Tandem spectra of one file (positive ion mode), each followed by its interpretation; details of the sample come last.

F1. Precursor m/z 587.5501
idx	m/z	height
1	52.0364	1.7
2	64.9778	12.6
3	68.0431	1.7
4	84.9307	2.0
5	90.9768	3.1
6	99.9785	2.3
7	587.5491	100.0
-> Likely inorganic or metal-containing ion. Confidence 0.65. It comes off at 364 s.

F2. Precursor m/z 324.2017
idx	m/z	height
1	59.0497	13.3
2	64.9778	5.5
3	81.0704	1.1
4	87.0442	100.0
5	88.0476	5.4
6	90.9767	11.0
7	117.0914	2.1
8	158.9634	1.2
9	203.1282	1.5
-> Likely formula C14H26O7 ([M+NH4]+, ion C14H30NO7+). Confidence 0.73. It comes off at 364 s.
Assigned peaks: 87.0442 = C4H7O2+; 59.0497 = C3H7O+

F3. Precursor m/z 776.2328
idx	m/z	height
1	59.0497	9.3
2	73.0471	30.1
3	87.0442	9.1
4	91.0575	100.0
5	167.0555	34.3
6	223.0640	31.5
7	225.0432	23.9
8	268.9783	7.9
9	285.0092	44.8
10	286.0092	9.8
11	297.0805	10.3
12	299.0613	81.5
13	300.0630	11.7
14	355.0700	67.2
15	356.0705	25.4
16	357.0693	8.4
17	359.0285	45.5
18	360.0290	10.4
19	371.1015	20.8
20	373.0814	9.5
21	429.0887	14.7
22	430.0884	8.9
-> Likely siloxane background ion. Confidence 0.95. It comes off at 366 s.

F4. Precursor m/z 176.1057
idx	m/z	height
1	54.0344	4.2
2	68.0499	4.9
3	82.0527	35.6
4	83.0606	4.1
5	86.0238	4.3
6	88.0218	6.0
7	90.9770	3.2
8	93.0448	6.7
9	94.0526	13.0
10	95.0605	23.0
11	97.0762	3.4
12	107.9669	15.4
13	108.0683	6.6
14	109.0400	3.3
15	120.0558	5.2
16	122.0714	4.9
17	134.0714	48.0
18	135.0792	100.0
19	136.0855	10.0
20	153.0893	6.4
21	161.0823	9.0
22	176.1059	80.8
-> Best ion formula, uncertain: C9H15NNaO+. This ion alone may not settle the call. It comes off at 367 s.

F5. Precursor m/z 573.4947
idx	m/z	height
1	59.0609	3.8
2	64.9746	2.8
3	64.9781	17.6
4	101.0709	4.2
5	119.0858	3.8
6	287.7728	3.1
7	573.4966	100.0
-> Small ions: 119.0858 C9H11+, 101.0709 C4H9N2O+, 59.0609 C2H7N2+. No formula scored well. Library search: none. It comes off at 372 s.

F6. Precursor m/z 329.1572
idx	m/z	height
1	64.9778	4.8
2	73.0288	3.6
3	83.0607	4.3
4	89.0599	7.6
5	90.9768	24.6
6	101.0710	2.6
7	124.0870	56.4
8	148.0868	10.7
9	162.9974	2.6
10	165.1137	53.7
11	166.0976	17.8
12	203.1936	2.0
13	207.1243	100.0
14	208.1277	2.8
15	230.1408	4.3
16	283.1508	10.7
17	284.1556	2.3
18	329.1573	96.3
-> Best ion formula, uncertain: C14H26NaO7+. This ion alone may not settle the call. Confidence 0.57. It comes off at 373 s.
Assigned peaks: 329.1573 = C14H26NaO7+ (precursor); 283.1508 = C13H24NaO5+ loss of CH2O2; 207.1243 = C9H19O5+; 89.0599 = C4H9O2+

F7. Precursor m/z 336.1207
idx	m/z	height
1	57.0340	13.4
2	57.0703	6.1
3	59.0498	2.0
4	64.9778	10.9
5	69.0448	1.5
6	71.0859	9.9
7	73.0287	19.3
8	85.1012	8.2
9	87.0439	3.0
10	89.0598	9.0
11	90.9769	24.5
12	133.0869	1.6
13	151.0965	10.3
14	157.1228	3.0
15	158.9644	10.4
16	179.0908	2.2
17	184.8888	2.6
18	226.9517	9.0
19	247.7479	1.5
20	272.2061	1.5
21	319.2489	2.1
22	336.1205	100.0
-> Composition C18H19NNaO4+; not identified further. This ion alone may not settle the call. It comes off at 373 s.

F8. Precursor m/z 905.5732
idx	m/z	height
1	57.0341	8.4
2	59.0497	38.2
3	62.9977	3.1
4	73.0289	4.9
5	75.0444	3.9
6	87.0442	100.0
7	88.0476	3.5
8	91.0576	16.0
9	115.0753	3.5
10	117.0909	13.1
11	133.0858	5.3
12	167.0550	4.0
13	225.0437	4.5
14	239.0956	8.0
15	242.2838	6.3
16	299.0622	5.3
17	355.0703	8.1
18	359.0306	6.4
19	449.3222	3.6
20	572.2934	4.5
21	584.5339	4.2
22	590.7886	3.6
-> Small ions: 87.0442 C4H7O2+, 59.0497 C3H7O+, 57.0341 C3H5O+. No formula scored well. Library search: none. It comes off at 373 s.

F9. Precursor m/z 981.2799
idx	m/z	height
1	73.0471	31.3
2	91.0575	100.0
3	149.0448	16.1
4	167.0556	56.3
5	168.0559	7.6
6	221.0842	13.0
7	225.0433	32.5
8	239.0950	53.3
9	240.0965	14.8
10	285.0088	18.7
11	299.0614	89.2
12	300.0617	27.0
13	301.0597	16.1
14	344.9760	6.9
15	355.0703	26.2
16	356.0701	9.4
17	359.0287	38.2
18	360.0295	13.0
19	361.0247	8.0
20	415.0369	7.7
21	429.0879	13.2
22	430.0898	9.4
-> Likely siloxane background ion. Confidence 0.95. It comes off at 373 s.

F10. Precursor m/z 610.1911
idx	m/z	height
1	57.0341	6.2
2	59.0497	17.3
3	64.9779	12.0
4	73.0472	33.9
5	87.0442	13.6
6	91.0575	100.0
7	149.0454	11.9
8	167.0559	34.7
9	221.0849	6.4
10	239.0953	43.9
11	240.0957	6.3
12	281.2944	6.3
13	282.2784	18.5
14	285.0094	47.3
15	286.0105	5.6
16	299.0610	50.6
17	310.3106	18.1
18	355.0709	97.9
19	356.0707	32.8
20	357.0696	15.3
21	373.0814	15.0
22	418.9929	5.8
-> Likely siloxane background ion. Confidence 0.95. It comes off at 377 s.

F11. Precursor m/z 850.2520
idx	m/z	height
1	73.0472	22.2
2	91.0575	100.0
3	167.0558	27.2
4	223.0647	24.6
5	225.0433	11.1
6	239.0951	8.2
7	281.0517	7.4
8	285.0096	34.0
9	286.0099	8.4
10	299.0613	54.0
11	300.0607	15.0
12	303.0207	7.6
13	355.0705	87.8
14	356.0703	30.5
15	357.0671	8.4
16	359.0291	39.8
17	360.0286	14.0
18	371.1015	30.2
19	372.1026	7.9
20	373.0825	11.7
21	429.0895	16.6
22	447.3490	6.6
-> Likely siloxane background ion. Confidence 0.95. It comes off at 381 s.

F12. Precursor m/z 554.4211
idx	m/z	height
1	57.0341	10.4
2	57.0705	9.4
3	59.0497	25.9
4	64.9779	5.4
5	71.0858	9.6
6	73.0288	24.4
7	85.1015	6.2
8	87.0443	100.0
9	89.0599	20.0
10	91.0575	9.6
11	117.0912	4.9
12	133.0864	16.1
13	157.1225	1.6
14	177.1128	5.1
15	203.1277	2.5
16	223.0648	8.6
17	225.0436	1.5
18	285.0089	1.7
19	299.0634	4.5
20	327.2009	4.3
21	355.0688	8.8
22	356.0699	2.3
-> Small ions: 133.0864 C6H13O3+, 89.0599 C4H9O2+, 87.0443 C4H7O2+, 85.1015 C6H13+, 73.0288 C3H5O2+, 71.0858 C5H11+, 59.0497 C3H7O+, 57.0705 C4H9+, 57.0341 C3H5O+. No formula scored well. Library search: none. It comes off at 382 s.

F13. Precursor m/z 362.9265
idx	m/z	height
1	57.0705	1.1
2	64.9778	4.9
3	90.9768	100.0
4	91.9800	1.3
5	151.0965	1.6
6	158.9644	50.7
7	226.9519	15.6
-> Reads as salt cluster ion (C5H5O10Na6+). Confidence 0.94. It comes off at 383 s.

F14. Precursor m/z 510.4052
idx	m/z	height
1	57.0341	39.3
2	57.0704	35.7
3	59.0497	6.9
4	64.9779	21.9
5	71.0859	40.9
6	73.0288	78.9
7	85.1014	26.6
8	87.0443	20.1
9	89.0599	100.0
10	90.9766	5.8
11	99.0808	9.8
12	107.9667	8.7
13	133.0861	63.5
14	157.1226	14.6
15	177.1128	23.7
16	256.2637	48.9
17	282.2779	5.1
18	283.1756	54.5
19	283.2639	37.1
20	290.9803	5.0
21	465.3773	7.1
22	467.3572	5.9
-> Small ions: 99.0808 C6H11O+, 89.0599 C4H9O2+, 87.0443 C4H7O2+, 85.1014 C6H13+, 73.0288 C3H5O2+, 71.0859 C5H11+, 59.0497 C3H7O+, 57.0704 C4H9+, 57.0341 C3H5O+. No formula scored well. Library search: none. It comes off at 383 s.

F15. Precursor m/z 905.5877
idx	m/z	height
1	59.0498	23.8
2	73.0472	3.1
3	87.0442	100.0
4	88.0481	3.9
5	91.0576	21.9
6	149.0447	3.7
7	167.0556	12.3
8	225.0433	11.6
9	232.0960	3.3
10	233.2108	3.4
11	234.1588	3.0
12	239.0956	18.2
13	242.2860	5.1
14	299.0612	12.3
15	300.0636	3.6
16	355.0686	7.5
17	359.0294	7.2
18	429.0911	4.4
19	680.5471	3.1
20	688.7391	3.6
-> Small ions: 87.0442 C4H7O2+, 59.0498 C3H7O+. No formula scored well. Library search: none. It comes off at 385 s.

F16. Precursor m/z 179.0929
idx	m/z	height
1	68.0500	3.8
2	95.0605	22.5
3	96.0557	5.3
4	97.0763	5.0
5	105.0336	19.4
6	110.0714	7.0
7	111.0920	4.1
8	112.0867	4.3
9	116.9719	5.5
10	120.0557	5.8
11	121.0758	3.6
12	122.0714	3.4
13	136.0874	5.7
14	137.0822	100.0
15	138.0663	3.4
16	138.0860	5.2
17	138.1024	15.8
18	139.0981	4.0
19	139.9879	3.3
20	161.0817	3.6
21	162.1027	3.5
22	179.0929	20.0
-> Likely formula C8H10N4O ([M+H]+, ion C8H11N4O+). Confidence 0.84. It comes off at 388 s.
Assigned peaks: 179.0929 = C8H11N4O+ (precursor); 137.0822 = C6H9N4+ loss of C2H2O; 136.0874 = C7H10N3+ loss of HNCO; 120.0557 = C6H6N3+ loss of C2H5NO; 112.0867 = C5H10N3+ loss of C3HNO; 111.0920 = C6H11N2+ loss of C2N2O; 110.0714 = C5H8N3+ loss of C3H3NO; 97.0763 = C5H9N2+ loss of C3H2N2O; 96.0557 = C4H6N3+ loss of C4H5NO; 95.0605 = C5H7N2+ loss of C3H4N2O

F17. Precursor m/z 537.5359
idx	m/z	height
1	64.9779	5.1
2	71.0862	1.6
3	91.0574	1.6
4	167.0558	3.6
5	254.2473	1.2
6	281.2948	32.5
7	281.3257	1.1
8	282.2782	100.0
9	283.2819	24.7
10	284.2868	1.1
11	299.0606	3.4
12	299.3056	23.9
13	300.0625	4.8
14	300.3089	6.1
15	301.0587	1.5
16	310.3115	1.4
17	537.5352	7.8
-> [M+H]+ of C34H68N2O2; a weak lead is N-[2-(hexadecanoylamino)ethyl]hexadecanamide, CCCCCCCCCCCCCCCC(=O)NCCNC(=O)CCCCCCCCCCCCCCC or something close to it. Likely class: Fatty Acyls. Confidence 0.68. It comes off at 388 s.
Assigned peaks: 537.5352 = C34H69N2O2+ (precursor); 299.3056 = C18H39N2O+; 282.2782 = C18H36NO+; 281.2948 = C18H37N2+
Structure candidates for C34H68N2O2 [M+H]+, most likely first: N-[2-(hexadecanoylamino)ethyl]hexadecanamide, CCCCCCCCCCCCCCCC(=O)NCCNC(=O)CCCCCCCCCCCCCCC 0.68; not listed 0.32

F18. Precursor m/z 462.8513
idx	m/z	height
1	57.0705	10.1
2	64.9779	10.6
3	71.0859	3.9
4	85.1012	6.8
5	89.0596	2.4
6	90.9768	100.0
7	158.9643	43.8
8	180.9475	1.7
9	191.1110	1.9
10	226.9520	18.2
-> Reads as salt cluster ion (C4H8O10Cl2Na6K+). Confidence 0.87. It comes off at 389 s.

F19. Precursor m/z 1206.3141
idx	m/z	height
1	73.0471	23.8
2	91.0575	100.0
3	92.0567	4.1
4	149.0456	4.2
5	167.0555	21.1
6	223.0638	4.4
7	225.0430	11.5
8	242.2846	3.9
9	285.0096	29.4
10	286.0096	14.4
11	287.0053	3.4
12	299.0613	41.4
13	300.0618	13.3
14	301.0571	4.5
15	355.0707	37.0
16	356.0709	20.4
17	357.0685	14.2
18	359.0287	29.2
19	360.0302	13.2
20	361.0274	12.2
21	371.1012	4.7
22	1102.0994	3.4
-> Likely siloxane background ion. Confidence 0.95. It comes off at 394 s.

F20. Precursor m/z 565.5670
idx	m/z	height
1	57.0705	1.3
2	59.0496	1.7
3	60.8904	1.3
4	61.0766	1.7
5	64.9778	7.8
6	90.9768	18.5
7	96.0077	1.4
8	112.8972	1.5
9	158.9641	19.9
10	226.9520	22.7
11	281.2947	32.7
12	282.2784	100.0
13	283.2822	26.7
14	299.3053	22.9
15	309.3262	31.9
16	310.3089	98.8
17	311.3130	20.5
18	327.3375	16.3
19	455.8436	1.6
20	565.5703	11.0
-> Likely N-[2-(hexadecanoylamino)ethyl]octadecanamide, CCCCCCCCCCCCCCCCCC(=O)NCCNC(=O)CCCCCCCCCCCCCCC or a close isomer (C36H72N2O2, [M+H]+). Confidence 0.72. It comes off at 395 s.
Assigned peaks: 565.5703 = C36H73N2O2+ (precursor); 327.3375 = C20H43N2O+; 310.3089 = C20H40NO+; 309.3262 = C20H41N2+; 299.3053 = C18H39N2O+; 282.2784 = C18H36NO+; 281.2947 = C18H37N2+
Structure candidates for C36H72N2O2 [M+H]+, most likely first: N-[2-(hexadecanoylamino)ethyl]octadecanamide, CCCCCCCCCCCCCCCCCC(=O)NCCNC(=O)CCCCCCCCCCCCCCC 0.72; not listed 0.28

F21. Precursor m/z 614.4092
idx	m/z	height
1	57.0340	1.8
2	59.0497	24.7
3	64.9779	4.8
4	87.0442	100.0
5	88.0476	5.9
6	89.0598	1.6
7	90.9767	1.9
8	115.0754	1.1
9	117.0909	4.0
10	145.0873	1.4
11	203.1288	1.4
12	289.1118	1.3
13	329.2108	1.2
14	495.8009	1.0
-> Best ion formula, uncertain: C29H60NO12+. Confidence 0.52. It comes off at 397 s.
Assigned peaks: 117.0909 = C6H13O2+; 87.0442 = C4H7O2+; 59.0497 = C3H7O+

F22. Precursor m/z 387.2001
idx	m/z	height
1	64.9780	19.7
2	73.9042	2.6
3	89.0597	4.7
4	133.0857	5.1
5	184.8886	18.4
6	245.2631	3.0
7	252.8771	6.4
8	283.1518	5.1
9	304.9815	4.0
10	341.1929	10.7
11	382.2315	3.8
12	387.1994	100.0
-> Composition C17H32NaO8+; not identified further. This ion alone may not settle the call. It comes off at 398 s.

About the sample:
Instrument: Q Exactive
Preparation in this study: C18 reversed-phase UHPLC, Thermo Q Exactive, positive mode LC-MS/MS.
Study design: Metabolic profiling of a molecule named 94NPD1 related to kulomo, from the sea hare-like mollusc Philinopsis speciosa. The run set holds one sample together with blanks and a standard mix.
Run type: standard
Method: C18 RP UHPLC, positive LC-MS/MS, Q Exactive
Material: standard mix
Dataset: Kulomo-related molecule 94NPD1
Tags: kulomo, metabolite
